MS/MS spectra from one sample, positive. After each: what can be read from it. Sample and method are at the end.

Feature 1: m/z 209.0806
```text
55.018 23% "C3H3O+"
59.049 26% "C3H7O+"
84.960 100%
93.070 20% "C7H9+"
121.065 22% "C8H9O+"
121.101 20% "C9H13+"
125.986 19%
131.049 18% "C9H7O+"
133.101 40%
137.096 21% "C9H13O+"
145.028 22% "C9H5O2+"
149.059 31% "C9H9O2+"
149.132 20%
151.111 21%
165.127 41%
177.054 62% "C10H9O3+"
191.070 50% "C11H11O3+"
209.080 45% "C11H13O4+ (precursor)"
```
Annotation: Composition C11H13O4+; not identified further. Likely class: Phenols. This scan alone may not settle the call. Estimated probability 0.98. Elutes at 620 s.

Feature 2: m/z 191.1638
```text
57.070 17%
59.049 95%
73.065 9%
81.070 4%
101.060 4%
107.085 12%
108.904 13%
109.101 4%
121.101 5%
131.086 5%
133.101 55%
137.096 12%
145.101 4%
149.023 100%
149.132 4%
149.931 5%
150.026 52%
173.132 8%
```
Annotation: Likely formula C10H22O3 ([M+H]+, ion C10H23O3+). Some main peaks are unassigned, so the spectrum may be mixed. Elutes at 621 s.

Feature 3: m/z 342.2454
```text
64.044 3%
75.026 100% "C3H7S+"
81.070 4% "C6H9+"
93.037 4% "C3H9OS+"
95.085 4% "C7H11+"
105.033 10% "C7H5O+"
109.101 5% "C8H13+"
117.073 13% "C6H13S+"
121.101 3%
163.075 3%
222.039 4%
226.179 5% "C13H24NO2+"
256.210 3%
268.061 17%
296.055 15%
300.198 4%
301.141 17%
314.066 3%
```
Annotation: Best ion formula, uncertain: C19H36NO2S+. This scan alone may not settle the call. Estimated probability 0.77. Elutes at 619 s.

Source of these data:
The study covers: Aspergillaceae sp., Meruliaceae sp.
Acquired on: Q Exactive Plus
Preparation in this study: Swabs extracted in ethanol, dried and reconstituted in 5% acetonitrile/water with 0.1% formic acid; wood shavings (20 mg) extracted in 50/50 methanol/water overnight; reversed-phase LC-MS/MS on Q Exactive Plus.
Material: unwetted wood shavings
Extract: 50/50 methanol/water
Study: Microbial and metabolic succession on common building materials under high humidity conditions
